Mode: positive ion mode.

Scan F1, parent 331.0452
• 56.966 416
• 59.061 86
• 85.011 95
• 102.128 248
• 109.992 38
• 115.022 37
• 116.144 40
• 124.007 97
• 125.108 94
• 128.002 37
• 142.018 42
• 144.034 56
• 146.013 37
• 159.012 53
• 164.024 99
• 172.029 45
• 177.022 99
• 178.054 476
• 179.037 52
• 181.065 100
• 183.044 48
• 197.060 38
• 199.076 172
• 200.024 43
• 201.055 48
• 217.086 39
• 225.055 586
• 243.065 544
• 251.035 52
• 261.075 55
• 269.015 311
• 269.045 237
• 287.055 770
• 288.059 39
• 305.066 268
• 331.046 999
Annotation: Low-mass fragments fit 125.108 C7H13N2+, 116.144 C7H18N+, 102.128 C6H16N+, 59.061 C2H7N2+. RT 0.7 min.

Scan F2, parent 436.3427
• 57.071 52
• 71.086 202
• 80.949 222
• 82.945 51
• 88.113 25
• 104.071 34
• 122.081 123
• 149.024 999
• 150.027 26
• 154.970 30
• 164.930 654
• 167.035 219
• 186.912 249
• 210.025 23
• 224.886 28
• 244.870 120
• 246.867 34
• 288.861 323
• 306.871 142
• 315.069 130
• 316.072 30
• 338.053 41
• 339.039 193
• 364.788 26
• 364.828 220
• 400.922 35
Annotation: [M+NH4]+ of C26H42O4; a weak lead is Diisononyl phthalate, CC(C)CCCCCCOC(=O)c1ccccc1C(=O)OCCCCCCC(C)C or something close to it. Much of the strong signal is not assigned to this ion. RT 0.7 min.

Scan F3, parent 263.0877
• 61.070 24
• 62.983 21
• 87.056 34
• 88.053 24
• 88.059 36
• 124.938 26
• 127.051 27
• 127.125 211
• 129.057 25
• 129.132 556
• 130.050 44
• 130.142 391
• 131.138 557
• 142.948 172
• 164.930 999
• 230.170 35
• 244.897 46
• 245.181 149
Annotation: The ion is C9H15N2O7+. A better scan would help confirm this. Much of the strong signal is not assigned to this ion. RT 0.7 min.

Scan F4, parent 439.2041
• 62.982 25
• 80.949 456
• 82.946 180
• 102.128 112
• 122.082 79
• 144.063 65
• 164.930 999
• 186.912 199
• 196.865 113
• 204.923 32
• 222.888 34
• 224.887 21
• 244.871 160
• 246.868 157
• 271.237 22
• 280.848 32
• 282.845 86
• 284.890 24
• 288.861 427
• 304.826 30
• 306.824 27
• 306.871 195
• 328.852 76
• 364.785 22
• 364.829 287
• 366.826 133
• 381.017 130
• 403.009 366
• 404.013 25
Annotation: Low-mass fragments fit 122.082 C4H12NO3+, 102.128 C6H16N+. RT 0.7 min.

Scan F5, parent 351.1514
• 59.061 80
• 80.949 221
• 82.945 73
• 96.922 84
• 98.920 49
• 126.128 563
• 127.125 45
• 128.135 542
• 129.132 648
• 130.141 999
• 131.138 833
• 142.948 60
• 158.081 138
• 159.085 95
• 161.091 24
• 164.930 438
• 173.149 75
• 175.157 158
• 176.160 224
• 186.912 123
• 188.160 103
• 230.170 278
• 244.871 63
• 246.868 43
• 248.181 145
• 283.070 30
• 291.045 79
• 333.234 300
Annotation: Low-mass fragments fit 126.128 C8H16N+, 59.061 C2H7N2+. RT 0.7 min.

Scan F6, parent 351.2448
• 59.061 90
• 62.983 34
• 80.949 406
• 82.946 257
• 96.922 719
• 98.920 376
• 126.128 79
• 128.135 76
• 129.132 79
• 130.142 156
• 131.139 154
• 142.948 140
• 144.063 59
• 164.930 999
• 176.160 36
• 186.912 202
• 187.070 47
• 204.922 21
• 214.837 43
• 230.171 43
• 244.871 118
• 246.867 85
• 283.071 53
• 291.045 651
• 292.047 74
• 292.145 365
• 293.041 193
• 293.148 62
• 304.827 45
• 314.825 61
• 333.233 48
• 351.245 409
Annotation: Low-mass fragments fit 126.128 C8H16N+, 59.061 C2H7N2+. RT 0.7 min.

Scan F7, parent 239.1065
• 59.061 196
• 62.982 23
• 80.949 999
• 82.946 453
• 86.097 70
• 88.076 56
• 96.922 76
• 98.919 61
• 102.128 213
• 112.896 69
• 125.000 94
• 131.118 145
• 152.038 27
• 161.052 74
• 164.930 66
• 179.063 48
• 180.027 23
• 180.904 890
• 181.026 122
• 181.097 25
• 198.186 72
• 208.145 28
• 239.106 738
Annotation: Best ion formula, uncertain: C8H19N2O4S+. The call may need more than this one scan. Much of the strong signal is not assigned to this ion. RT 0.7 min.

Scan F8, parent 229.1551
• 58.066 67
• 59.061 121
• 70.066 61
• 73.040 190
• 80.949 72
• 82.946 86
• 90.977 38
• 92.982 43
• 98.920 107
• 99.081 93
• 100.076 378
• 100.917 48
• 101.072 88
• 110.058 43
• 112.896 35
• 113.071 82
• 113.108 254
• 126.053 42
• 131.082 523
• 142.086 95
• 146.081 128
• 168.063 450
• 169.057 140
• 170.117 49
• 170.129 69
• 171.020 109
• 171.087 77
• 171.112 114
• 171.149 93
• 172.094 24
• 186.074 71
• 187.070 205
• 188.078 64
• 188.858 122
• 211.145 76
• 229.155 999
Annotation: Ion C11H21N2O3+, likely [M+H]+ of C11H20N2O3; structure open. A better scan would help confirm this. RT 0.7 min.
Annotated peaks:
58.066 C3H8N+
59.061 C2H7N2+
70.066 C4H8N+
73.040 C2H5N2O+
99.081 C6H11O+
100.076 C5H10NO+
101.072 C4H9N2O+
113.071 C5H9N2O+
113.108 C6H13N2+
131.082 C5H11N2O2+ (C6H10O lost)
142.086 C7H12NO2+ (C4H9NO lost)
146.081 C6H12NO3+ (C5H9N lost)
211.145 C11H19N2O2+ (H2O lost)
229.155 precursor

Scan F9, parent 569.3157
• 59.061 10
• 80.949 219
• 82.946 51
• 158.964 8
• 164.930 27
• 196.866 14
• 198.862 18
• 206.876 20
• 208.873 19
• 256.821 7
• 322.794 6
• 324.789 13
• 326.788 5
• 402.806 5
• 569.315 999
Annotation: Best ion formula, uncertain: C24H50NaO13+. Another ion of the same compound would help confirm this. RT 0.7 min.

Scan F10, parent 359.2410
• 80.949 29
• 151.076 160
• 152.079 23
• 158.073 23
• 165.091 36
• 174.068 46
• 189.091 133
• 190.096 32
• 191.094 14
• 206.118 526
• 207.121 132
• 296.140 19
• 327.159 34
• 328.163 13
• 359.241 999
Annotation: The ion is C17H36NaO6+. Another ion of the same compound would help confirm this. RT 0.7 min.

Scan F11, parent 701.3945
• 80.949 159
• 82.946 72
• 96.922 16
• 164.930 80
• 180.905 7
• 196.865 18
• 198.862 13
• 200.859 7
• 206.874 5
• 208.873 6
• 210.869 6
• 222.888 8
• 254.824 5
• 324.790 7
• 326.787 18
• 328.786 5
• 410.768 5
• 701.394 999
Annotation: Best ion formula, uncertain: C30H62NaO16+. Another ion of the same compound would help confirm this. RT 0.7 min.

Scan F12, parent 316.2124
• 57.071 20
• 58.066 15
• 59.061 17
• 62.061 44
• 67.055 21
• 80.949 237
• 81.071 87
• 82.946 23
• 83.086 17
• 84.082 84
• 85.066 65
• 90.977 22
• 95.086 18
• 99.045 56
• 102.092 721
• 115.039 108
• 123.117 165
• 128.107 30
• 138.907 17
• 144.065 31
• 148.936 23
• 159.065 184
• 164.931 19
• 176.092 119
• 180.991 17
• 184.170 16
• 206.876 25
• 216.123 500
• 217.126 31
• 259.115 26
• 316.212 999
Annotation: Best ion formula, uncertain: C16H30NO5+. RT 0.7 min.
Annotated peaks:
62.061 C2H8NO+
81.071 C6H9+
84.082 C5H10N+
85.066 C5H9O+
99.045 C5H7O2+
102.092 C5H12NO+
115.039 C5H7O3+
123.117 C9H15+
128.107 C7H14NO+
144.065 C6H10NO3+
159.065 C7H11O4+
176.092 C7H14NO4+
216.123 C10H18NO4+
316.212 precursor
Chance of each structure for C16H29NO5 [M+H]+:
COC(=O)CCC(=O)OCCN1C(C)(C)CC(O)CC1(C)C, p=14%
C=C(CC(=O)OC)OOCCN1C(C)(C)CC(O)CC1(C)C, p=10%
CC1(C)CC(O)CC(C)(C)N1CCOC(=O)CCCC(=O)O (in silico), p=5%
none of these, p=71%

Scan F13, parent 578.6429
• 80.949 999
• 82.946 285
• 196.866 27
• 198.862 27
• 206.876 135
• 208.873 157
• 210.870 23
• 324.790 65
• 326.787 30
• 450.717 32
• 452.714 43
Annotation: Likely inorganic or metal-containing ion. RT 0.7 min.

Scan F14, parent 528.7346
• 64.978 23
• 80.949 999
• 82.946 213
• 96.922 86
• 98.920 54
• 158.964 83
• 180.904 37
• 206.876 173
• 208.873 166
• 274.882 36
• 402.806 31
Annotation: Likely inorganic or metal-containing ion. RT 0.7 min.

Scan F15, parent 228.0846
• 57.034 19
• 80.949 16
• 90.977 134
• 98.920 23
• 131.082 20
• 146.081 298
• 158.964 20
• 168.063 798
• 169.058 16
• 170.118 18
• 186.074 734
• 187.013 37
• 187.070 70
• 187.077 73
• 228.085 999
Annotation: Neutral losses: C2H2O to 186.074, C2H4O2 to 168.063. Low-mass fragments fit 146.081 C6H12NO3+. Candidate ion formulas, none certain: C8H15NNaO5+ 0.16. RT 0.7 min.

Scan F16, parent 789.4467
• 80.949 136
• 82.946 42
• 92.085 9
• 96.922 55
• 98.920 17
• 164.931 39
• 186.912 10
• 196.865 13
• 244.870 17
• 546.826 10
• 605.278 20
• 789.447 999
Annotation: Best ion formula, uncertain: C34H70NaO18+. Another ion of the same compound would help confirm this. RT 0.7 min.

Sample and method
Organism: Homo sapiens
Study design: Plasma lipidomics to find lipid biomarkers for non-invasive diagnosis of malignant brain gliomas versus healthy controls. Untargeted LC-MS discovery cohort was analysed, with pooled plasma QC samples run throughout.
Sample metadata: material: plasma; method: positive mode (ESI+); extract: chloroform/methanol (2:1)
Study: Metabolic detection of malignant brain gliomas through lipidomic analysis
